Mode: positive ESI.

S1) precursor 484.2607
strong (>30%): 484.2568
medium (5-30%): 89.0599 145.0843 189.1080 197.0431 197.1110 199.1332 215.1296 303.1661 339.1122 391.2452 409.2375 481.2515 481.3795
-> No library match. Formula: undetermined. Small ions: 89.0599 C4H9O2+. Possible markers: 89.0599 (polyethylene glycol unit). Eluted at 3.9 min.

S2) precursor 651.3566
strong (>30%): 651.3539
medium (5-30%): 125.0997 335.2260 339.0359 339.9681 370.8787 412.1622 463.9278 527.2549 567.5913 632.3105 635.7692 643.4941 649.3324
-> Ion formula C29H56NaO14+; adduct and structure open. This ion alone may not settle the call. Eluted at 3.8 min.

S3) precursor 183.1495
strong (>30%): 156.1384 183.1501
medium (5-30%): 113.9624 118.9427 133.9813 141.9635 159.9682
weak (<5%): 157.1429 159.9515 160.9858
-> Ion C10H19N2O+, likely [M+H]+ of C10H18N2O; structure open. This scan alone may not settle the call. Eluted at 3.0 min.
Peak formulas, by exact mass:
  156.1384 C9H18NO+
  183.1501 C10H19N2O+ (precursor)

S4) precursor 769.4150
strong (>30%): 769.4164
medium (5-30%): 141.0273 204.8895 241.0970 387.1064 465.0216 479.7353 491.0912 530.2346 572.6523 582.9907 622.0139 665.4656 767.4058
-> Tentative composition C34H66NaO17+. This ion alone may not settle the call. Eluted at 3.7 min.

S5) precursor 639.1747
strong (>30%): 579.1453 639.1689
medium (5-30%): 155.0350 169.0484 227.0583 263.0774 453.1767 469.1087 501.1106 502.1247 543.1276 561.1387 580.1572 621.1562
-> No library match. Formula: undetermined. Eluted at 5.1 min.

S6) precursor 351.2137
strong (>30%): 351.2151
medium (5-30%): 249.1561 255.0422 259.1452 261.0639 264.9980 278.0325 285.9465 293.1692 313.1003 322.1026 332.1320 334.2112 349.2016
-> Tentative composition C18H32NaO5+. This scan alone may not settle the call. Eluted at 3.6 min.

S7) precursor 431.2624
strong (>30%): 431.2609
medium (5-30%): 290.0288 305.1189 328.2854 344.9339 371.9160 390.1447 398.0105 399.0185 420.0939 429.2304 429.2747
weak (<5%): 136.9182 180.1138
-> Tentative composition C20H40NaO8+. This ion alone may not settle the call. Eluted at 4.7 min.

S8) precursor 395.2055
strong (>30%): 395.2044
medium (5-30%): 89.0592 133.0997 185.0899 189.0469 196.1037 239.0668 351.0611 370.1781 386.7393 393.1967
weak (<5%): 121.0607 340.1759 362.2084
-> Tentative composition C19H32NaO7+. This ion alone may not settle the call. Eluted at 2.9 min.

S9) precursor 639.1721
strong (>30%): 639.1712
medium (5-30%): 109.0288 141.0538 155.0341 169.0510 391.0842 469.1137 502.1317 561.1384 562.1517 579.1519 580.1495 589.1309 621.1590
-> Ion C32H31O14+, likely [M+H]+ of C32H30O14; structure open. Eluted at 4.9 min.

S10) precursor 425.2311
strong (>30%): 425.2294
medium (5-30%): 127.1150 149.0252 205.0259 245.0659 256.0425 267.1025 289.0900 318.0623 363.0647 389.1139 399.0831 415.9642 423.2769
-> Ion formula C24H34NaO5+; adduct and structure open. This ion alone may not settle the call. Eluted at 5.1 min.

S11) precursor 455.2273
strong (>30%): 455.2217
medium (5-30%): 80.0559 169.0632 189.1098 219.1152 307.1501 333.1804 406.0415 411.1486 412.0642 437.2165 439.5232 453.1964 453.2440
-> Tentative composition C21H36NaO9+. This scan alone may not settle the call. Eluted at 4.1 min.

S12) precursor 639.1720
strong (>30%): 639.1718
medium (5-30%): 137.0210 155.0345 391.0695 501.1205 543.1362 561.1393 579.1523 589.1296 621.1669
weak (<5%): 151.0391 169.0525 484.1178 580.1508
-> Tentative composition C32H31O14+. Eluted at 4.9 min.

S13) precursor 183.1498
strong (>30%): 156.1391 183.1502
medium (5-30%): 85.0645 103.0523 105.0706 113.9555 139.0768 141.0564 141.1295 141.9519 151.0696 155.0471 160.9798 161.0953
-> Ion formula C10H19N2O+; adduct and structure open. This scan alone may not settle the call. Eluted at 3.0 min.

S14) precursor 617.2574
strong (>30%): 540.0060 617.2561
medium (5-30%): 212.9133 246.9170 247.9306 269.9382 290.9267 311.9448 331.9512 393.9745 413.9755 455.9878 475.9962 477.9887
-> Tentative composition C30H42NaO12+. This scan alone may not settle the call. Some main peaks are unassigned, so the spectrum may be mixed. Eluted at 3.5 min.

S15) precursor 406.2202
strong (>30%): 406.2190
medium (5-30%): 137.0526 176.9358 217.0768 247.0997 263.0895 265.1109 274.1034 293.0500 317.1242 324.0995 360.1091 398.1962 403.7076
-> Tentative composition C20H33NNaO6+. This ion alone may not settle the call. Eluted at 3.0 min.

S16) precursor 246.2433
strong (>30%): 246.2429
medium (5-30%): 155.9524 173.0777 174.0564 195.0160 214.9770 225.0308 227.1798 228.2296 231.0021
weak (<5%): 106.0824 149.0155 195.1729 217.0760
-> Ion formula C14H32NO2+; adduct and structure open. This scan alone may not settle the call. Eluted at 3.9 min.

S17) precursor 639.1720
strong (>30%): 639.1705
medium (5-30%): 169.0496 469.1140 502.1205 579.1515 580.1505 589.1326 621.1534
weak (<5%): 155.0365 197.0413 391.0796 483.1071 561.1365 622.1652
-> Ion formula C32H31O14+; adduct and structure open. Eluted at 4.9 min.

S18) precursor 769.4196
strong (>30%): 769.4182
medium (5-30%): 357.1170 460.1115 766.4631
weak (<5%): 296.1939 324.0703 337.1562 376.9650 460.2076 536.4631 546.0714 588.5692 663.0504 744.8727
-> Tentative composition C34H66NaO17+. This ion alone may not settle the call. Eluted at 3.7 min.

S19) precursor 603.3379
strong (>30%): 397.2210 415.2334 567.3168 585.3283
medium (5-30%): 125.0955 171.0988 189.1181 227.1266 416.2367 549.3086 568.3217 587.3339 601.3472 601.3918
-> Tentative composition C30H51O12+. Eluted at 5.1 min.
Peak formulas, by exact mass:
  125.0955 C8H13O+
  227.1266 C12H19O4+
  397.2210 C21H33O7+
  415.2334 C21H35O8+
  567.3168 C30H47O10+
  585.3283 C30H49O11+

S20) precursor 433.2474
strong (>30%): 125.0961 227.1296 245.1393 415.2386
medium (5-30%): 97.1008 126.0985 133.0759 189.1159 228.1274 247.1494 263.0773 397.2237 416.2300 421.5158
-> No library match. Formula: undetermined. Small ions: 133.0759 C8H9N2+, 125.0961 C8H13O+, 97.1008 C7H13+. Eluted at 4.2 min.

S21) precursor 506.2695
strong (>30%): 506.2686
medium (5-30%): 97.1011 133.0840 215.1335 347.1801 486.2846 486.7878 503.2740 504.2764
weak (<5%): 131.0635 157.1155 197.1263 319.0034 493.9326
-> Tentative composition C25H41NNaO8+. This ion alone may not settle the call. Eluted at 3.9 min.

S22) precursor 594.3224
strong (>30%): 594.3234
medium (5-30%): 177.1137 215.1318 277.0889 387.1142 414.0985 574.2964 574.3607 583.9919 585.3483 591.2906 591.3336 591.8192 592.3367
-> Tentative composition C24H49N3NaO12+. This ion alone may not settle the call. Eluted at 4.0 min.

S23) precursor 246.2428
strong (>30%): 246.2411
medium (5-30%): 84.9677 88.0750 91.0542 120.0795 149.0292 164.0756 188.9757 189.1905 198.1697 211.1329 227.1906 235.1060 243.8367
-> Tentative composition C14H32NO2+. Eluted at 3.9 min.

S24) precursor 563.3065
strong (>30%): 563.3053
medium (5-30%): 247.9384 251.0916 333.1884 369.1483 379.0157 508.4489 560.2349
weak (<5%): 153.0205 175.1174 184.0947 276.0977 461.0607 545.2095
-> Tentative composition C25H48NaO12+. This ion alone may not settle the call. Eluted at 3.7 min.

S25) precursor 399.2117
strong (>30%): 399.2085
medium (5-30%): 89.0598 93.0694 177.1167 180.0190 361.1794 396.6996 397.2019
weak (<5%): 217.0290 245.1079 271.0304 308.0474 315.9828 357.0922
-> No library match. Formula: undetermined. Small ions: 93.0694 C7H9+, 89.0598 C4H9O2+. Possible markers: 89.0598 (polyethylene glycol unit). Eluted at 2.9 min.

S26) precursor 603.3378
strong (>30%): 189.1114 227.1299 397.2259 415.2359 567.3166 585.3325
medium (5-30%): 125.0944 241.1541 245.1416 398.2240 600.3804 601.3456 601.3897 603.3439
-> Tentative composition C30H51O12+. This ion alone may not settle the call. Eluted at 5.1 min.

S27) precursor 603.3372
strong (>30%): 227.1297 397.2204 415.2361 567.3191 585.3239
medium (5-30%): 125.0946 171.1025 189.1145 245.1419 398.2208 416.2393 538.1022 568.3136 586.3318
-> Tentative composition C30H51O12+. This ion alone may not settle the call. Eluted at 5.1 min.

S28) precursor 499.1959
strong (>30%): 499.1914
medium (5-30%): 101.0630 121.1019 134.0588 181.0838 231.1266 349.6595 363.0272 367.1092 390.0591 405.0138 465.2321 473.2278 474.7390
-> Tentative composition C25H32NaO9+. This scan alone may not settle the call. Eluted at 3.1 min.

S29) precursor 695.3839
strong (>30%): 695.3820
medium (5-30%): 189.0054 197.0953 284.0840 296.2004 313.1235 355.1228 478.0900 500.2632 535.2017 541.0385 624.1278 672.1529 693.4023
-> Tentative composition C31H60NaO15+. This ion alone may not settle the call. Eluted at 3.8 min.
